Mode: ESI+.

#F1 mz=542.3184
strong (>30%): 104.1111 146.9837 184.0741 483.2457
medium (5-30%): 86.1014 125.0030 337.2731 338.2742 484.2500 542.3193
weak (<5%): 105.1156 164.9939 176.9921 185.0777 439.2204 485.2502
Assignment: Best ion formula, uncertain: C26H50NNaO7P+. Observed at 382 s.

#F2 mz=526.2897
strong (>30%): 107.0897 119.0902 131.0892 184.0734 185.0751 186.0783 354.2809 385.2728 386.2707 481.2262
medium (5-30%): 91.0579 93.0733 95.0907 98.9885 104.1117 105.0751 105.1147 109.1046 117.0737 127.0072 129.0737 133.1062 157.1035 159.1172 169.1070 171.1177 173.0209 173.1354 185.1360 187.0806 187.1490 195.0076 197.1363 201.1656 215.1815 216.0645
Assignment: The ion is C27H45NO7P+. A better scan would help confirm this. Observed at 382 s.

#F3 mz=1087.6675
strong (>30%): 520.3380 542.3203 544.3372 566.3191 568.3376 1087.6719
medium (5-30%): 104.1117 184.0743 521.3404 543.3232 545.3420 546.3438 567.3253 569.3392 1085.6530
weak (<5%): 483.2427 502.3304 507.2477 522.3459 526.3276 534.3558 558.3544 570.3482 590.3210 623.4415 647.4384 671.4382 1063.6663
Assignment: The ion is C56H101N2O14P2+. A better scan would help confirm this. Some main peaks are unassigned, so the spectrum may be mixed. Observed at 384 s.

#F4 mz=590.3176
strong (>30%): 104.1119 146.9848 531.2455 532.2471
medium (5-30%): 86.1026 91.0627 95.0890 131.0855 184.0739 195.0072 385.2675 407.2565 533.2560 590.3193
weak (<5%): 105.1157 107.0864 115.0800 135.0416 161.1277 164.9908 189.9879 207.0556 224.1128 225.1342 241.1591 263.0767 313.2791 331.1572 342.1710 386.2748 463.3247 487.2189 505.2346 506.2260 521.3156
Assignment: The ion is C30H50NNaO7P+. Observed at 385 s.

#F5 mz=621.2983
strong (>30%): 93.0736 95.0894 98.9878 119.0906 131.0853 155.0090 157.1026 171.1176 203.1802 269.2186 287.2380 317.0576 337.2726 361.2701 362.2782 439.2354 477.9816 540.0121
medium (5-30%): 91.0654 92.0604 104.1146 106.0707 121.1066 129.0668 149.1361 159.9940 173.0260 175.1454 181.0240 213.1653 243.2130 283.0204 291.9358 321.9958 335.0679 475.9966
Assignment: The ion is C29H50O12P+. A better scan would help confirm this. Observed at 386 s.

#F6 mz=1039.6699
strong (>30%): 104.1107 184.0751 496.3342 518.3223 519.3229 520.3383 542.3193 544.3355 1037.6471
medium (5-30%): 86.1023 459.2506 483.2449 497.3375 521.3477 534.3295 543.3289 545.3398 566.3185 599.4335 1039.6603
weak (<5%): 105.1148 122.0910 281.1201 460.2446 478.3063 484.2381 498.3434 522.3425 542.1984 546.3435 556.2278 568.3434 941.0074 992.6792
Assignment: Best ion formula, uncertain: C52H101N2O14P2+. A better scan would help confirm this. Observed at 388 s.

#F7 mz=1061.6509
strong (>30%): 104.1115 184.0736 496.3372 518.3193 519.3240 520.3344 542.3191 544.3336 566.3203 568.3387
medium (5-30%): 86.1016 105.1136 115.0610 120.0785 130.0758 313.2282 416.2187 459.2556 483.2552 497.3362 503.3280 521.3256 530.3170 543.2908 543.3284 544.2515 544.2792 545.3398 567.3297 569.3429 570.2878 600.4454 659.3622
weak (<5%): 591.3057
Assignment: Best ion formula, uncertain: C52H100N2NaO14P2+. A better scan would help confirm this. Some main peaks are unassigned, so the spectrum may be mixed. Observed at 388 s.

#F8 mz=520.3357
strong (>30%): 184.0740 [C5H15NO4P+]
medium (5-30%): 104.1110 146.9841 [C4H4O4P+] 185.0762 313.2719 459.2463 520.3375 [precursor]
weak (<5%): 86.1026 125.0022 258.1088 314.2748 502.3265
Assignment: A weak lead: LPC 18:2, C26H50NO7P, [M+H]+. Observed at 389 s.

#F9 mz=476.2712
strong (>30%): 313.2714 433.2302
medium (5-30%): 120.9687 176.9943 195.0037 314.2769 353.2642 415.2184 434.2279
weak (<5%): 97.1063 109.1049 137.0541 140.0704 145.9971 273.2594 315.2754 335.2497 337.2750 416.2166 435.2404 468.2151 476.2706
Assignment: Best ion formula, uncertain: C21H44NNaO7P+. A better scan would help confirm this. Observed at 392 s.

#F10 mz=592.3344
strong (>30%): 533.2639 [C27H43NaO7P+]
medium (5-30%): 77.0454 86.1022 91.0509 104.1098 105.1148 133.1042 145.1062 146.9544 146.9835 [C4H4O4P+] 176.9957 208.9787 241.2406 282.2794 [C18H36NO+] 283.0148 307.8456 313.2684 352.6658 355.2683 387.2921 388.2824 [C22H39NNaO3+] 407.2570 408.0270 409.2650 415.2160 433.2159 469.9655 505.2287 531.2484 532.2605 534.2687 535.2618 590.3291
Assignment: A weak lead: LPC 22:5, C30H52NO7P, [M+Na]+. Observed at 393 s.

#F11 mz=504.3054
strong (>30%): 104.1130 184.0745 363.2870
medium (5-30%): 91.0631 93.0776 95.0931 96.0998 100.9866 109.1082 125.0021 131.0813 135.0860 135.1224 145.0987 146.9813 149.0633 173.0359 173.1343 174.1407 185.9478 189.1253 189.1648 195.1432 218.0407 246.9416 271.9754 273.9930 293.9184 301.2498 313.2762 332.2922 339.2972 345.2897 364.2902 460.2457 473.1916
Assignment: Best ion formula, uncertain: C25H47NO7P+. Observed at 394 s.

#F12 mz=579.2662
strong (>30%): 176.9933 [C3H7NaO5P+] 195.0024 [C3H9NaO6P+] 579.2681 [precursor]
medium (5-30%): 91.0599 105.0691 [C8H9+] 105.1132 111.0829 117.0717 118.0895 119.0914 126.0263 130.0714 146.9836 [C4H4O4P+] 155.0948 184.0708 196.0095 203.0098 223.0933 [C10H16NaO4+] 232.0543 240.1094 269.0407 [C6H15NaO8P+] 296.9732 297.1191 339.2894 351.1898 [C14H33NaO6P+] 385.2743 425.2675 426.2673 459.2457 460.2538 463.2237 487.2162 487.2415 [C22H41NaO8P+] 488.2470 505.2309 [C25H39NaO7P+] 506.2292
Assignment: A weak lead: LPG 22:6, C28H45O9P, [M+Na]+. A better scan would help confirm this. Observed at 401 s.

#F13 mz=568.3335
strong (>30%): 184.0734 [C5H15NO4P+]
medium (5-30%): 104.1119 125.0033 146.9841 [C4H4O4P+] 481.2296 507.2419 508.2463 509.2615
weak (<5%): 147.0814 [C10H11O+] 161.9945 [C4H5NO4P+] 171.1145 173.1292 185.0789 211.0808 253.1034 267.0787 279.9203 300.0143 308.1883 364.1020 364.2409 420.8443 430.3328 [C27H44NO3+] 479.2068 522.1879
Assignment: Likely the lipid LPC 22:6 (C30H50NO7P, [M+H]+). A better scan would help confirm this. Observed at 404 s.

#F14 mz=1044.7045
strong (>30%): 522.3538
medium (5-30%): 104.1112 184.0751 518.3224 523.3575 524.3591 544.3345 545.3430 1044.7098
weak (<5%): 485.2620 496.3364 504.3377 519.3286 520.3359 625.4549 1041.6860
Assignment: The ion is C52H105N2O14P2+. What was isolated is the M+1 isotope of that ion. Observed at 404 s.

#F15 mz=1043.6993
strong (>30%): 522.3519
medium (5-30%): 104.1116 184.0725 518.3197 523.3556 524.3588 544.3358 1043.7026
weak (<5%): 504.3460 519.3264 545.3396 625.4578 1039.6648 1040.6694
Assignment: The ion is C52H105N2O14P2+. Some main peaks are unassigned, so the spectrum may be mixed. Observed at 405 s.

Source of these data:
Sample origin: Mus musculus
Acquired on: maXis 4G
Treatment: taurocholic acid gavage
Extract: methanol-water (7:3)
Material: jejunum
Dataset: Bile acids gavage experiment
Accession: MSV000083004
